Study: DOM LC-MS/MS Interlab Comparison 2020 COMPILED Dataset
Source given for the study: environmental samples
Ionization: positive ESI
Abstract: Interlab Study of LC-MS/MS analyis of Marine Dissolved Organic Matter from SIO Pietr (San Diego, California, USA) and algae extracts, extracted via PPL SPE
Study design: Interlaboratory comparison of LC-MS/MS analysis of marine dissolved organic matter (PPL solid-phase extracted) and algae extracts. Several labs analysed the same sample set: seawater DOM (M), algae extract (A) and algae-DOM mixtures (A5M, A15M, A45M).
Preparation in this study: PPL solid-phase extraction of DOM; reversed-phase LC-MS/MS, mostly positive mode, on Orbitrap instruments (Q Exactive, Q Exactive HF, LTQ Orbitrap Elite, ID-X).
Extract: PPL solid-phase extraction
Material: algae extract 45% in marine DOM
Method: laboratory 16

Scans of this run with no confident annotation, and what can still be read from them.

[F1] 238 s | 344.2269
strong (>30%): 70.0649 86.0960 89.0593 [C4H9O2+] 133.0853 [C6H13O3+]
medium (5-30%): 72.0806 84.0440 102.0545 130.0856 177.1118 [C8H17O4+] 212.1270 [C11H18NO3+] 231.1329 326.1942 326.2323 327.2000 [C14H31O8+ loss of NH3]
What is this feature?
Tentative composition C14H34NO8+.

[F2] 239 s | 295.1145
strong (>30%): 120.0803 [C8H10N+] 134.0807 [C5H12NO3+] 136.0613 [C5H6N5+] 162.0404 [C6H4N5O+]
medium (5-30%): 84.0441 [C4H6NO+] 116.0702 [C5H10NO2+] 166.0856 177.1020 221.0917 235.1081 250.1427 251.1383 263.1021 277.1172
What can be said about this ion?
Tentative composition C11H15N6O4+.

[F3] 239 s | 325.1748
strong (>30%): 136.0752 [C8H10NO+] 325.1762 [precursor]
medium (5-30%): 124.0753 [C7H10NO+] 153.1016 [C8H13N2O+] 179.0692 [C10H11O3+] 196.0963 [C10H14NO3+] 218.1166 [C13H16NO2+] 262.1065 [C14H16NO4+ loss of C2H9NO] 265.1177 [C13H17N2O4+ loss of C3H8O] 278.1374 [C15H20NO4+ loss of CH5NO] 293.1129 307.1266 307.1638 [C16H23N2O4+ loss of H2O] 308.1118
Annotation?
Tentative composition C16H25N2O5+.

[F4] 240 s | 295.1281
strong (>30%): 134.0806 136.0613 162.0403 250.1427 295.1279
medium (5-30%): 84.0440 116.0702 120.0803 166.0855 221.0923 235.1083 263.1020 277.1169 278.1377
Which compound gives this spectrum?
Tentative composition C14H19N2O5+.

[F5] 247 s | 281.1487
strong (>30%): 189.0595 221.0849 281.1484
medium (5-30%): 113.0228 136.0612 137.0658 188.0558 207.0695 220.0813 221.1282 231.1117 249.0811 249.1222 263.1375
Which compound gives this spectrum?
Composition C14H21N2O4+; not identified further. This scan alone may not settle the call.

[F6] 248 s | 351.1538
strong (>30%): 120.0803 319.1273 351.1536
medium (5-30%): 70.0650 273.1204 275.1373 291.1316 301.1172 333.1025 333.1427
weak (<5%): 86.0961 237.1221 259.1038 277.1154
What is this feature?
Reads as metal adduct ion.

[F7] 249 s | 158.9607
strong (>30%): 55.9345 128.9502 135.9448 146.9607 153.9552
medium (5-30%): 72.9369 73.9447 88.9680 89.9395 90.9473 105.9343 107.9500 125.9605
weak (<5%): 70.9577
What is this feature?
Reads as inorganic or metal-containing ion.

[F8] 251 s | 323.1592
strong (>30%): 323.1592 [precursor]
medium (5-30%): 72.0806 [C4H10N+] 86.0960 [C5H12N+] 88.0389 [C3H6NO2+] 180.0681 273.1216 [C15H17N2O3+ loss of CH6O2] 287.1367 291.0963 291.1325 [C15H19N2O4+ loss of CH4O] 305.1102 305.1479 [C16H21N2O4+ loss of H2O]
weak (<5%): 116.0701 [C5H10NO2+] 261.1586 [C15H21N2O2+ loss of CH2O3] 278.1374 [C15H20NO4+ loss of CH3NO]
Annotation?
Likely formula C16H22N2O5 ([M+H]+, ion C16H23N2O5+). Likely class: Carboxylic acids and derivatives. This scan alone may not settle the call.
Possible structures for C16H22N2O5 [M+H]+ (probability): COC(=O)C(N)CCC(=O)NC(Cc1ccccc1)C(=O)OC (in silico) (17%); not listed (83%)

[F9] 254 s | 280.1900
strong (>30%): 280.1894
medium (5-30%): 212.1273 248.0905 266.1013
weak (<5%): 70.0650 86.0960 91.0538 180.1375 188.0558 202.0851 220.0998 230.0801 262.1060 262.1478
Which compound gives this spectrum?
Tentative composition C16H26NO3+. This scan alone may not settle the call.

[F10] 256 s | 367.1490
strong (>30%): 335.1215 [C16H19N2O6+ loss of CH4O] 349.1360 367.1471 [precursor]
medium (5-30%): 70.0649 [C4H8N+] 86.0960 [C5H12N+] 289.1151 [C12H19NO7+•] 293.1100 303.1248 307.1265 317.1098 321.1411 331.1205 335.1591 349.1753
What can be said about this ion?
Tentative composition C17H23N2O7+.

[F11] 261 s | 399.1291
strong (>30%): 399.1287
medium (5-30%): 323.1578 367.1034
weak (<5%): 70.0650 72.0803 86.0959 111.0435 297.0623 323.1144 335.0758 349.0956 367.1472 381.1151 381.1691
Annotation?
Losses from the precursor: CH4O to 367.1034. Small ions: 111.0435 C6H7O2+, 86.0959 C5H12N+, 72.0803 C4H10N+, 70.0650 C4H8N+. Possible markers: 86.0959 (leucine or isoleucine immonium), 70.0650 (proline immonium).

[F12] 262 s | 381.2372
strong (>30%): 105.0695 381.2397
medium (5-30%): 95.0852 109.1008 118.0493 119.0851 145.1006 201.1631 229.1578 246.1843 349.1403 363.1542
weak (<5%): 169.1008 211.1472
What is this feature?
Formula candidates: C20H33N2O5+ 0.42. Small ions: 169.1008 C13H13+, 145.1006 C11H13+, 119.0851 C9H11+, 118.0493 C4H8NO3+, 109.1008 C8H13+, 105.0695 C8H9+, 95.0852 C7H11+.

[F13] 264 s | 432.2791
strong (>30%): 89.0593 [C4H9O2+ from *CCOCCO] 133.0854 [C6H13O3+ from *CCOCCOCCO]
medium (5-30%): 72.0805 84.0440 86.0961 87.0438 [C4H7O2+] 116.0702 177.1115 [C8H17O4+ from *CCOCCOCCOCCO] 414.1605 415.2520 [C18H39O10+ loss of NH3]
weak (<5%): 70.0650 102.0546 144.0650
What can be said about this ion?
Likely Nonaethylene glycol, OCCOCCOCCOCCOCCOCCOCCOCCOCCO (C18H38O10, [M+NH4]+). Likely class: Organooxygen compounds.
Possible structures for C18H38O10 [M+NH4]+ (probability): Nonaethylene glycol, OCCOCCOCCOCCOCCOCCOCCOCCOCCO (84%); not listed (16%)

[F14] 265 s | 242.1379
strong (>30%): 122.0959 [C8H12N+] 182.1168 [C10H16NO2+ loss of C2H4O2] 242.1375 [precursor]
medium (5-30%): 80.0492 [C5H6N+] 88.0389 [C3H6NO2+] 95.0851 [C7H11+] 100.0752 [C5H10NO+] 150.0907 [C9H12NO+ loss of C3H8O3] 168.1012 [C9H14NO2+ loss of C3H6O2] 224.0905
weak (<5%): 123.0797 [C8H11O+] 164.0698 [C9H10NO2+ loss of C3H10O2] 182.0827 210.1103
What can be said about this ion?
Tentatively C=C(C)C1CNC(C(=O)OC)C1CC(=O)OC (C12H19NO4, [M+H]+).
Possible structures for C12H19NO4 [M+H]+ (probability): C=C(C)C1CNC(C(=O)OC)C1CC(=O)OC (51%); not listed (49%)

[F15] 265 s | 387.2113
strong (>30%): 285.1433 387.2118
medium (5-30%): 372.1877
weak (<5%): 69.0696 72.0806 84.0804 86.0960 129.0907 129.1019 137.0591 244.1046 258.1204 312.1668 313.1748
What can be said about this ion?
Formula candidates: C18H31N2O7+ 0.59. The first would be C18H30N2O7 as [M+H]+. Under C18H31N2O7+: peaks explained: 313.1748 C15H25N2O5+, 285.1433 C13H21N2O5+, 137.0591 C8H9O2+, 129.1019 C6H13N2O+, 129.0907 C7H13O2+, 86.0960 C5H12N+, 84.0804 C5H10N+, 72.0806 C4H10N+, 69.0696 C5H9+.

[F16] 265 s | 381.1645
strong (>30%): 105.0695 [C8H9+] 119.0850 [C9H11+] 164.0699 [C9H10NO2+] 196.0961 [C10H14NO3+] 246.1842 [C16H24NO+] 349.1380 [C17H21N2O6+ loss of CH4O] 363.1526 [C18H23N2O6+ loss of H2O] 381.1634 [precursor]
medium (5-30%): 95.0850 [C7H11+] 109.1008 [C8H13+] 229.1580 [C16H21O+] 331.1259 349.0993 363.1129
Which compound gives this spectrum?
Composition C18H25N2O7+; not identified further. This scan alone may not settle the call.

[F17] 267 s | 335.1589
strong (>30%): 335.1590 [precursor]
medium (5-30%): 303.1327 [C16H19N2O4+ loss of CH4O]
weak (<5%): 86.0960 [C5H12N+] 178.1093 [C10H14N2O+•] 261.1208 271.1053 275.0997 275.1366 285.1208 286.1064 [C16H16NO4+ loss of CH7NO] 289.1114 303.0962 317.1085 317.1476 [C17H21N2O4+ loss of H2O]
Best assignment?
Tentative composition C17H23N2O5+. This ion alone may not settle the call.

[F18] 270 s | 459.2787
strong (>30%): 89.0593 [C4H9O2+] 133.0854 [C6H13O3+]
medium (5-30%): 87.0437 [C4H7O2+] 177.1115 [C8H17O4+]
What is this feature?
Tentatively decaethylene glycol, OCCOCCOCCOCCOCCOCCOCCOCCOCCOCCO (C20H42O11, [M+H]+). Likely class: Organooxygen compounds.
Possible structures for C20H42O11 [M+H]+ (probability): decaethylene glycol, OCCOCCOCCOCCOCCOCCOCCOCCOCCOCCO (61%); not listed (39%)

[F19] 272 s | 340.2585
strong (>30%): 209.1639 [C12H21N2O+] 322.2473 [C18H32N3O2+ loss of H2O] 340.2568 [precursor]
medium (5-30%): 70.0650 [C4H8N+] 96.0803 [C6H10N+] 113.1069 [C6H13N2+] 114.0910 [C6H12NO+] 220.0629 226.1902 [C12H24N3O+] 227.1745 [C12H23N2O2+] 252.0885 290.1019 308.1123 322.1278
Annotation?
Tentatively O=C1CCCCCNC(=O)CCCCCNC(=O)CCCCCN1 (C18H33N3O3, [M+H]+). Likely class: Lactams.
Possible structures (probability): O=C1CCCCCNC(=O)CCCCCNC(=O)CCCCCN1 as [M+H]+ (61%); 6-[6-(6-aminohexanoylamino)hexanoylamino]hexanoic acid, NCCCCCC(=O)NCCCCCC(=O)NCCCCCC(=O)O as [M+H-H2O]+ (3%); not listed (36%)

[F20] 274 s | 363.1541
strong (>30%): 287.1377 [C16H19N2O3+ loss of C2H4O3] 331.1271 [C17H19N2O5+ loss of CH4O] 363.1529 [precursor]
medium (5-30%): 213.1030 214.1084 303.1307 319.1627 345.1416
weak (<5%): 86.0960 [C5H12N+] 285.1175 320.1600
Best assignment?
Likely formula C18H22N2O6 ([M+H]+, ion C18H23N2O6+).

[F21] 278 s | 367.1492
strong (>30%): 335.1218 [C16H19N2O6+ loss of CH4O] 349.1357 367.1465 [precursor]
medium (5-30%): 70.0649 [C4H8N+] 173.0956 [C12H13O+] 275.0999 [C11H17NO7+•] 289.1138 [C12H19NO7+•] 303.1244 307.1255 317.1107 321.1371 331.1195 335.1593 349.1747
Annotation?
Tentative composition C17H23N2O7+. This ion alone may not settle the call.

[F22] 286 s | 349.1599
strong (>30%): 102.0545 [C4H8NO2+] 128.0701 [C6H10NO2+] 188.0909 [C8H14NO4+]
medium (5-30%): 59.0492 [C3H7O+] 100.0752 [C5H10NO+]
What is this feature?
Tentative composition C14H25N2O8+. Likely class: Carboxylic acids and derivatives.
Possible structures for C14H24N2O8 [M+H]+ (probability): O=C(O)CCN(CCC(=O)O)CCN(CCC(=O)O)CCC(=O)O (10%); COC(=O)CN(CCN(CC(=O)OC)CC(=O)OC)CC(=O)OC (7%); not listed (83%)

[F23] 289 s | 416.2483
strong (>30%): 89.0593 [C4H9O2+ from *CCOCCO] 117.0541 [C5H9O3+]
medium (5-30%): 59.0492 [C3H7O+] 133.0854 [C6H13O3+ from *CCOCCOCCO] 161.0801 [C7H13O4+] 177.1115 [C8H17O4+ from *CCOCCOCCOCCO] 399.2211 [C17H35O10+ loss of NH3]
What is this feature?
Likely COC(=O)COCCOCCOCCOCCOCCOCCOCCO (C17H34O10, [M+NH4]+). Likely class: Carboxylic acids and derivatives.
Possible structures for C17H34O10 [M+NH4]+ (probability): COC(=O)COCCOCCOCCOCCOCCOCCOCCO (70%); O=C(O)CCOCCOCCOCCOCCOCCOCCOCCO (4%); not listed (26%)

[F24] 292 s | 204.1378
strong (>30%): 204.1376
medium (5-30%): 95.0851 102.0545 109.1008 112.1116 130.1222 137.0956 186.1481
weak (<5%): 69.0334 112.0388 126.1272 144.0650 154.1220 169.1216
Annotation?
Tentative composition C13H18NO+. May be an in-source fragment.

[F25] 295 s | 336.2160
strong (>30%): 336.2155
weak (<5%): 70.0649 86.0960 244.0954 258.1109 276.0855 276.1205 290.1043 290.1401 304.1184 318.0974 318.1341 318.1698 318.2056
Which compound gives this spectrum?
Tentative composition C19H30NO4+.

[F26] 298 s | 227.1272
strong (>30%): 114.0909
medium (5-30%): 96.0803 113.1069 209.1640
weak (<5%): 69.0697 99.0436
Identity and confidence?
Composition C12H19O4+; not identified further. This scan alone may not settle the call. Some main peaks are unassigned, so the spectrum may be mixed.

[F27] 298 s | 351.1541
strong (>30%): 319.1268 [C16H19N2O5+ loss of CH4O] 351.1526 [precursor]
medium (5-30%): 86.0960 [C5H12N+] 159.0798 [C11H11O+] 164.0698 [C9H10NO2+] 173.0951 [C12H13O+] 196.0963 [C10H14NO3+] 217.0836 245.1172 [C15H17O3+] 273.1143 287.1285 291.1317 301.1155 333.1399
Identity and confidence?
Likely formula C17H22N2O6 ([M+H]+, ion C17H23N2O6+).

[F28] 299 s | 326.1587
strong (>30%): 308.1482 [C16H22NO5+ loss of H2O] 326.1605 [precursor]
medium (5-30%): 74.0234 [C2H4NO2+] 95.0851 [C7H11+] 175.1112 [C12H15O+] 203.1056 [C13H15O2+] 248.0906 [C13H14NO4+ loss of C3H10O2] 248.1271 [C14H18NO3+ loss of C2H6O3] 266.0996 276.1205 280.1534 [C15H22NO4+ loss of CH2O2] 294.0965 294.1335 308.1123
What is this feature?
Likely formula C16H23NO6 ([M+H]+, ion C16H24NO6+). Likely class: Carboxylic acids and derivatives.

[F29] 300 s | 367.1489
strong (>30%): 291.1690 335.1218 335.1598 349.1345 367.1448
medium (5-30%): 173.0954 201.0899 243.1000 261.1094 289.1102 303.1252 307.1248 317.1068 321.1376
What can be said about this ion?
Losses from the precursor: CH4O to 335.1218.
